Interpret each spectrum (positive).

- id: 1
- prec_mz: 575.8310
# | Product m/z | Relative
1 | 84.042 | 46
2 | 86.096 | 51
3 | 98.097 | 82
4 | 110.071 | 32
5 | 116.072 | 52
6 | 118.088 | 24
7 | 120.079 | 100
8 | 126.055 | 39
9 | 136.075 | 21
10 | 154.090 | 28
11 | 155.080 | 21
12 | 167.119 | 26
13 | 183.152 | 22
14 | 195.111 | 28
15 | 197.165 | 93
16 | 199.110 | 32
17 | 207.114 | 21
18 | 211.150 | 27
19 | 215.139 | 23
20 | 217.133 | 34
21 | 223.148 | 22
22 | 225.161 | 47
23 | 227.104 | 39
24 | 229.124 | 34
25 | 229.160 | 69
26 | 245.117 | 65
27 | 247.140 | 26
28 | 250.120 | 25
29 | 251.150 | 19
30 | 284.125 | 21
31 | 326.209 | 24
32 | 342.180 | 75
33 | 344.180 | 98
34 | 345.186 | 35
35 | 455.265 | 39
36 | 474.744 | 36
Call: Small ions: 116.072 C5H10NO2+, 98.097 C6H12N+, 86.096 C5H12N+. RT 3.1 min.

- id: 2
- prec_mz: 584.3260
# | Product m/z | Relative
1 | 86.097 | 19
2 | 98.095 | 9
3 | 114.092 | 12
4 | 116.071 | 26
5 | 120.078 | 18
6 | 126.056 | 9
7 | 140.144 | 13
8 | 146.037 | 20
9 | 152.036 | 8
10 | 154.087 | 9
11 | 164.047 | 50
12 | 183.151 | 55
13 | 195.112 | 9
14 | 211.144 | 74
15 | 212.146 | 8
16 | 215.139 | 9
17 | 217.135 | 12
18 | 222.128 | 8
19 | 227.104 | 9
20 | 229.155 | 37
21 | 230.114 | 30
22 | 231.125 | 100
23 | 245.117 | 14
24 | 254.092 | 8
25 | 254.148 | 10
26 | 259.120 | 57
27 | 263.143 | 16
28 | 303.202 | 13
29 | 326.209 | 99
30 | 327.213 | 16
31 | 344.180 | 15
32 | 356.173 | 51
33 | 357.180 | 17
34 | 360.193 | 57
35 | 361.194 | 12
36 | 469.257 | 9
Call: Tentative formulas, best first: C34H47KN3O3+ (100% of fragment height). Small ions: 140.144 C9H18N+, 126.056 C6H8NO2+, 116.071 C5H10NO2+, 86.097 C5H12N+. RT 3.1 min.

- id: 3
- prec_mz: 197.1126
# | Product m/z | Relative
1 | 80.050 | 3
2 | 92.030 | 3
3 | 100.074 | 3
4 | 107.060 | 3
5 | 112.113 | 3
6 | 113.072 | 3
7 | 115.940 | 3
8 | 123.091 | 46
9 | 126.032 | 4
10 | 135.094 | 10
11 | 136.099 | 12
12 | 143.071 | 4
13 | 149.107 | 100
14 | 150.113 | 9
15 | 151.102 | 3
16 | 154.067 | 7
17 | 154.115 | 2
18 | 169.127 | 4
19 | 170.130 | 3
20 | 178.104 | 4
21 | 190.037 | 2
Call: Tentative formulas, best first: C10H17N2S+ (57% of fragment height). RT 3.1 min.

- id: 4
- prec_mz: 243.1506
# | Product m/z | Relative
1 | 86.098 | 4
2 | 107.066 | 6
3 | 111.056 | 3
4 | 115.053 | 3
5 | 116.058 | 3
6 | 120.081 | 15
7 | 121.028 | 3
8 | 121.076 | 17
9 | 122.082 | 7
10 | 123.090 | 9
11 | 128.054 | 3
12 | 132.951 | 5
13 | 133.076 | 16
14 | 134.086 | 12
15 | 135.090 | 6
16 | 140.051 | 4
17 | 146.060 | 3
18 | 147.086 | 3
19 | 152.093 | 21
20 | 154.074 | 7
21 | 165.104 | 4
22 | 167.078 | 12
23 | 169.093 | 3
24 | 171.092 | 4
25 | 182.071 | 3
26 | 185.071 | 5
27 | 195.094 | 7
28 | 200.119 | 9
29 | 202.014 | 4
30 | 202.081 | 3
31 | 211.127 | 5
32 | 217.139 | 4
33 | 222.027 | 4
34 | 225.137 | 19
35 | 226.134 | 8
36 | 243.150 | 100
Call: C15H19N2O+; most likely C15H18N2O as [M+H]+. No structure assigned. This scan alone may not settle the call. Confidence 0.71. RT 3.1 min.
Peak formulas, by exact mass: 111.056 C5H7N2O+; 115.053 C9H7+; 120.081 C8H10N+; 121.076 C7H9N2+; 123.090 C7H11N2+; 133.076 C8H9N2+; 140.051 C10H6N+; 146.060 C9H8NO+ (C6H11N lost); 171.092 C11H11N2+ (C4H8O lost); 185.071 C11H9N2O+ (C4H10 lost); 225.137 C15H17N2+ (H2O lost); 243.150 C15H19N2O+ precursor

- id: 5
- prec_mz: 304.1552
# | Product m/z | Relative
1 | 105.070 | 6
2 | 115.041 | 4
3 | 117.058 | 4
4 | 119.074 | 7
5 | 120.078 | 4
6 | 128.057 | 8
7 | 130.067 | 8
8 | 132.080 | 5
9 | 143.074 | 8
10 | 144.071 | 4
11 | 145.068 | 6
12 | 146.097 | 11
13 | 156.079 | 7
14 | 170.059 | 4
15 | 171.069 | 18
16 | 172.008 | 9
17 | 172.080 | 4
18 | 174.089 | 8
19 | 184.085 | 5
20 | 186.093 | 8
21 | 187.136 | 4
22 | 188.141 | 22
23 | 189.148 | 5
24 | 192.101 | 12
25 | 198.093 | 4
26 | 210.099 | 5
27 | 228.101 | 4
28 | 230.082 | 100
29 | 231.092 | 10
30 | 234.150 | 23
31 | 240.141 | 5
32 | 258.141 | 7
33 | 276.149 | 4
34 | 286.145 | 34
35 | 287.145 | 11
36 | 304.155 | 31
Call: C17H22NO4+; most likely C17H21NO4 as [M+H]+. No structure assigned. Confidence 0.81. RT 3.1 min.
Peak formulas, by exact mass: 105.070 C8H9+; 132.080 C9H10N+; 146.097 C10H12N+; 186.093 C12H12NO+; 192.101 C11H14NO2+; 230.082 C13H12NO3+ (C4H10O lost); 234.150 C14H20NO2+ (C3H2O2 lost); 286.145 C17H20NO3+ (H2O lost); 304.155 C17H22NO4+ precursor

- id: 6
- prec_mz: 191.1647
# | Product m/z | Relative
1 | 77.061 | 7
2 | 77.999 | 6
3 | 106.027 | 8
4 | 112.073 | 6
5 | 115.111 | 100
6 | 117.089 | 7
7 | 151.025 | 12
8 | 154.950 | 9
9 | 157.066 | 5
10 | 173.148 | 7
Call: C10H23O3+; most likely C10H22O3 as [M+H]+. No structure assigned. This scan alone may not settle the call. Confidence 0.91. RT 3.1 min.
Peak formulas, by exact mass: 115.111 C7H15O+ (C3H8O2 lost)

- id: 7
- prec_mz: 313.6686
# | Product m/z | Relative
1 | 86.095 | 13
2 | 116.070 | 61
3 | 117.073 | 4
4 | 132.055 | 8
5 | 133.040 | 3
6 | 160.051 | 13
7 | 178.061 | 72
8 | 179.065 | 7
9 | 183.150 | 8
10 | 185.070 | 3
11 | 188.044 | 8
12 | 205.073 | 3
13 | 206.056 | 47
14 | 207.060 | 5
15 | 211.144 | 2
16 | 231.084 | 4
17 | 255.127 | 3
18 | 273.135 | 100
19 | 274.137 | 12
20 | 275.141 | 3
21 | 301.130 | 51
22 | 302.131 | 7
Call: Small ions: 86.095 C5H12N+. RT 3.1 min.

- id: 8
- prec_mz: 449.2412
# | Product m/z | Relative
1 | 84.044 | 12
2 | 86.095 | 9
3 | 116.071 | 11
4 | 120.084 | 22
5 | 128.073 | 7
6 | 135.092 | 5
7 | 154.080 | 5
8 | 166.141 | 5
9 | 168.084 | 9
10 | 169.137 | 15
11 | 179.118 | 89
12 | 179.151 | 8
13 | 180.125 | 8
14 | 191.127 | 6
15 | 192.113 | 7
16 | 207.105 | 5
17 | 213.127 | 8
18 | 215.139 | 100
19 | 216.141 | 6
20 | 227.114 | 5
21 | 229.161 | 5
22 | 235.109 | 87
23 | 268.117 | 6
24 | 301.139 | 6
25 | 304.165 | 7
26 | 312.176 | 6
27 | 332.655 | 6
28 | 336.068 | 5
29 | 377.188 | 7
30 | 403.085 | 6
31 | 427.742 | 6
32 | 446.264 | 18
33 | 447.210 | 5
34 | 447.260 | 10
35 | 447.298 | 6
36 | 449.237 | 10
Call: C22H33N4O6+; most likely C22H32N4O6 as [M+H]+. No structure assigned. Confidence 0.74. RT 3.2 min.
Peak formulas, by exact mass: 84.044 C4H6NO+; 86.095 C5H12N+; 116.071 C5H10NO2+; 135.092 C8H11N2+; 179.118 C10H15N2O+; 179.151 C6H19N4O2+; 191.127 C9H19O4+; 192.113 C10H14N3O+; 213.127 C15H17O+; 215.139 C10H19N2O3+; 227.114 C9H15N4O3+; 235.109 C12H15N2O3+; 268.117 C13H18NO5+; 301.139 C13H21N2O6+; 304.165 C16H22N3O3+; 449.237 C22H33N4O6+ precursor

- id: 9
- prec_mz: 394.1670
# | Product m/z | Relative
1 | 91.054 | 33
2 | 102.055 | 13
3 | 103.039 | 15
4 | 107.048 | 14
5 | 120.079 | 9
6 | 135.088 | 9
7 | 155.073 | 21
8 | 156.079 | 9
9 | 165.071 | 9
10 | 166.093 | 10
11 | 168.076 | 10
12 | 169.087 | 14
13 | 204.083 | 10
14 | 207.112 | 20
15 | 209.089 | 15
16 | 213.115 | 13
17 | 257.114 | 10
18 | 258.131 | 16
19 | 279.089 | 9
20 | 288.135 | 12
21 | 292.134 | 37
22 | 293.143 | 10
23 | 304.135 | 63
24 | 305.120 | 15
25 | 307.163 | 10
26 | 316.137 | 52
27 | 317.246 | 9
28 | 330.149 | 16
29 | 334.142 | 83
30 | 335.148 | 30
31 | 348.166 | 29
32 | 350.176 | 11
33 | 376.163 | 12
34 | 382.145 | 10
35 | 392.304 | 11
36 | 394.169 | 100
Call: Tentative composition C23H24NO5+. This scan alone may not settle the call. Confidence 0.71. RT 3.2 min.
Peak formulas, by exact mass: 91.054 C7H7+; 102.055 C4H8NO2+; 103.039 C4H7O3+; 107.048 C7H7O+; 120.079 C8H10N+; 165.071 C13H9+; 169.087 C9H13O3+; 292.134 C19H18NO2+; 304.135 C20H18NO2+ (C3H6O3 lost); 330.149 C22H20NO2+ (CH2O2 + H2O lost); 334.142 C21H20NO3+ (C2H4O2 lost); 350.176 C22H24NO3+ (CO2 lost); 394.169 C23H24NO5+ precursor

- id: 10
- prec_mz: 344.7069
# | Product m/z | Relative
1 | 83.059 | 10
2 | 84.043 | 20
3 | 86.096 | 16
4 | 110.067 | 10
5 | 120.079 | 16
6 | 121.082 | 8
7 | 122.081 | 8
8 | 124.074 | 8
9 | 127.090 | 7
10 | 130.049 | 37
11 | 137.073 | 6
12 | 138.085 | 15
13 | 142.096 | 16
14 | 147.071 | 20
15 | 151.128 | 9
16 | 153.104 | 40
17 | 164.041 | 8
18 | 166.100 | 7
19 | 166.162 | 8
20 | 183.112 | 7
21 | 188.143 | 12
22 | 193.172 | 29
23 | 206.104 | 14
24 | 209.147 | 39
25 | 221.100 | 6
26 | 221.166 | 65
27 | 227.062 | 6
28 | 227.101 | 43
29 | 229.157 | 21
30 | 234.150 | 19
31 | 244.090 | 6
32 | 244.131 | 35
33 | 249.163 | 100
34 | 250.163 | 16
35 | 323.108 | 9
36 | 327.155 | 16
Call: Small ions: 122.081 C4H12NO3+, 86.096 C5H12N+. RT 3.2 min.

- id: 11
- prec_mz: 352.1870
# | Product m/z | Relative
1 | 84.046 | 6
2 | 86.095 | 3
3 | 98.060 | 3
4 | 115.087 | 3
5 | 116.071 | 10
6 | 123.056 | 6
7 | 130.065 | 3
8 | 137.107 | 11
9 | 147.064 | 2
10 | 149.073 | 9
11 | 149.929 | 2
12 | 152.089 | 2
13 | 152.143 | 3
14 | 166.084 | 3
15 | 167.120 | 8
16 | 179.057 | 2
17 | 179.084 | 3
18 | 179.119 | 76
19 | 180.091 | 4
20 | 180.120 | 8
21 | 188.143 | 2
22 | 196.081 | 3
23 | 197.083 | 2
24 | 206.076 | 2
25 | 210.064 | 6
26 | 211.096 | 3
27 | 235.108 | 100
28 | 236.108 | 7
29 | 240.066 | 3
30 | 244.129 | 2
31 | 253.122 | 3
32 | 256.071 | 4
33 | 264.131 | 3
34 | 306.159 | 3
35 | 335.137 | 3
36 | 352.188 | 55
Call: Small ions: 137.107 C8H13N2+, 116.071 C5H10NO2+, 84.046 C4H6NO+. RT 3.2 min.

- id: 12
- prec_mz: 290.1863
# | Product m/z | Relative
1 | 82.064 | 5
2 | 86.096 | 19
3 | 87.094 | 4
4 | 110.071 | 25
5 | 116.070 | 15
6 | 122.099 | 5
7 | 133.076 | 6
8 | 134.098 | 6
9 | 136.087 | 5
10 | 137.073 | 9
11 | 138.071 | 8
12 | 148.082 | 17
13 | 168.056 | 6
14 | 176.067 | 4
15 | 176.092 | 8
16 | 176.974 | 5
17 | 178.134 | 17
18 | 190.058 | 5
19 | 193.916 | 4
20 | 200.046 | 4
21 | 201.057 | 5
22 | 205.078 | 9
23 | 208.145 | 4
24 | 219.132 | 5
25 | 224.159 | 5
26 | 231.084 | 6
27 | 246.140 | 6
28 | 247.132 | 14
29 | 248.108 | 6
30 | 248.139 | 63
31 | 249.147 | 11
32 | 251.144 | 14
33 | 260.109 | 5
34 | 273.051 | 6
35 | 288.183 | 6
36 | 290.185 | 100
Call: Tentative composition C16H24N3O2+. This scan alone may not settle the call. Confidence 0.72. RT 3.3 min.
Peak formulas, by exact mass: 82.064 C5H8N+; 86.096 C5H12N+; 110.071 C5H8N3+; 116.070 C5H10NO2+; 133.076 C8H9N2+; 134.098 C9H12N+; 136.087 C7H10N3+; 178.134 C10H16N3+; 208.145 C11H18N3O+ (C5H6O lost); 248.139 C13H18N3O2+ (C3H6 lost)

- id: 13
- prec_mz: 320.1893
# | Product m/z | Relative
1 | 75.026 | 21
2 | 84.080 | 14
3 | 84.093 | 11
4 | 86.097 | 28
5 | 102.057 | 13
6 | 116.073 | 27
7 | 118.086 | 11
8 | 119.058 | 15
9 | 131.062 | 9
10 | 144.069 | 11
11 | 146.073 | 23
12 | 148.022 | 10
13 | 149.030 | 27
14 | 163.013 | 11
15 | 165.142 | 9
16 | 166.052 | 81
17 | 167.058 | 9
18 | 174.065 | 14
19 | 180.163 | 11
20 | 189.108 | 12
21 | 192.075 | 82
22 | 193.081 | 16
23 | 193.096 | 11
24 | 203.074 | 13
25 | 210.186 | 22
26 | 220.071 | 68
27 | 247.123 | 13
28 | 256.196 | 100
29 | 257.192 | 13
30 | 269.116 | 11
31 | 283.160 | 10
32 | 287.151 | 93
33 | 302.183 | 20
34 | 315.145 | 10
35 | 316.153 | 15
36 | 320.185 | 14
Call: C15H30NO4S+; most likely C15H29NO4S as [M+H]+. No structure assigned. RT 3.3 min.

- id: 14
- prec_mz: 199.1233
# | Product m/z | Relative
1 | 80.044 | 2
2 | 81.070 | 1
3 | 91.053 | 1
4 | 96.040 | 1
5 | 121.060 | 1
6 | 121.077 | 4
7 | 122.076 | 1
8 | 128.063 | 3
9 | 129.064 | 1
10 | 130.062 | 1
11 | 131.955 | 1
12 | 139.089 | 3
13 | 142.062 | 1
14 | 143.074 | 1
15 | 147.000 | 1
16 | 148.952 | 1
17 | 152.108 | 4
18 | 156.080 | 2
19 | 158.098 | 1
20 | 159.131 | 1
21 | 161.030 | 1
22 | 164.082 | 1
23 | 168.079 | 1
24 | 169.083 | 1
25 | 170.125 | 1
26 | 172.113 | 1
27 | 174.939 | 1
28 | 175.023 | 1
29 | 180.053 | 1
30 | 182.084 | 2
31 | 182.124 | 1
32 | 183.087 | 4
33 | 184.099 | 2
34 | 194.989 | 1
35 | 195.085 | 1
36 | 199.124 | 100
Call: Ion formula C13H15N2+; adduct and structure open. This scan alone may not settle the call. RT 3.3 min.

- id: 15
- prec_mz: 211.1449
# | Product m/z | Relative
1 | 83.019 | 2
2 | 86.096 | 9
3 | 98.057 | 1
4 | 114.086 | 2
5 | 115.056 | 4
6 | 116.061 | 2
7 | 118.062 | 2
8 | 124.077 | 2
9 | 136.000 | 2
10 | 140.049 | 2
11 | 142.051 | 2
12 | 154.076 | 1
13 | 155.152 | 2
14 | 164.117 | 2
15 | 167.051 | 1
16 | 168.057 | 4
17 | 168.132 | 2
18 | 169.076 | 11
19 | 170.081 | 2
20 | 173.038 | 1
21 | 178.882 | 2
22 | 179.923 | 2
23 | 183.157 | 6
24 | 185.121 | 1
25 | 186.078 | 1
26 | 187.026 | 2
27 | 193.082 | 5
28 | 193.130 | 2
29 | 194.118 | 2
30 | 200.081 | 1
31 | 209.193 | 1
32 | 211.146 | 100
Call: Ion formula C11H19N2O2+; adduct and structure open. This scan alone may not settle the call. RT 3.4 min.

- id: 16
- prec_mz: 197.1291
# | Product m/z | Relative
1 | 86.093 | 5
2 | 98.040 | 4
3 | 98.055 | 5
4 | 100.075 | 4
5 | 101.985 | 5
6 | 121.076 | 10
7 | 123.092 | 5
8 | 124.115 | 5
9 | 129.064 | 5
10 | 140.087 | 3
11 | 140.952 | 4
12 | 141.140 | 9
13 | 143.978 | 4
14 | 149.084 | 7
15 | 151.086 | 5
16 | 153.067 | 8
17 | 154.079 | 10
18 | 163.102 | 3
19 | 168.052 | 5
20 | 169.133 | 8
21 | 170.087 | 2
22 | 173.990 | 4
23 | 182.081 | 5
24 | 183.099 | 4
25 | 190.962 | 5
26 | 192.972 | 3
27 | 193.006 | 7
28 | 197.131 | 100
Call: Neutral losses: CO to 169.133, C2H6O to 151.086. Small ions: 141.140 C8H17N2+, 123.092 C7H11N2+. RT 3.4 min.

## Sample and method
Mass spectrometer: maXis 4G
Run type: blank
Dataset: AMG Bloom Attack
